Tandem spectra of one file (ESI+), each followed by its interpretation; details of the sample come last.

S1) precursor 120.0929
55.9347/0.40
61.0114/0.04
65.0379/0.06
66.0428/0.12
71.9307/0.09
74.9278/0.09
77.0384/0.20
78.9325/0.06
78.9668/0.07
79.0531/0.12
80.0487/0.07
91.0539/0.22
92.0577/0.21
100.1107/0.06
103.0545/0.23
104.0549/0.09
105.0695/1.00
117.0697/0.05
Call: Small ions: 105.0695 C8H9+, 91.0539 C7H7+, 77.0384 C6H5+.

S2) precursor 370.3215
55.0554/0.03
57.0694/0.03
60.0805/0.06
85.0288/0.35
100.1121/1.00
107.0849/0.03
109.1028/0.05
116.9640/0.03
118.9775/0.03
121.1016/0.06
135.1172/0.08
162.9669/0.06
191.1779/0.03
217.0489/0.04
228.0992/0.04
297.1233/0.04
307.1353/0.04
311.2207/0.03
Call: Ion formula probably C24H40N3+. (p = 0.51).
Peak formulas, by exact mass: 60.0805 C3H10N+; 100.1121 C6H14N+; 121.1016 C9H13+; 135.1172 C10H15+

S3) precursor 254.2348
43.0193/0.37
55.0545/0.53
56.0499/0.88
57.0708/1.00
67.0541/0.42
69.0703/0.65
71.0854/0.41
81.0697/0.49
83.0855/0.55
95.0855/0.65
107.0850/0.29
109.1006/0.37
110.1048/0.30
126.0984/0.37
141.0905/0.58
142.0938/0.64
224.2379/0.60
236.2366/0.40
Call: Unassigned.

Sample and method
Organism: Homo sapiens
Mass spectrometer: 6545 Q-TOF LC/MS
Study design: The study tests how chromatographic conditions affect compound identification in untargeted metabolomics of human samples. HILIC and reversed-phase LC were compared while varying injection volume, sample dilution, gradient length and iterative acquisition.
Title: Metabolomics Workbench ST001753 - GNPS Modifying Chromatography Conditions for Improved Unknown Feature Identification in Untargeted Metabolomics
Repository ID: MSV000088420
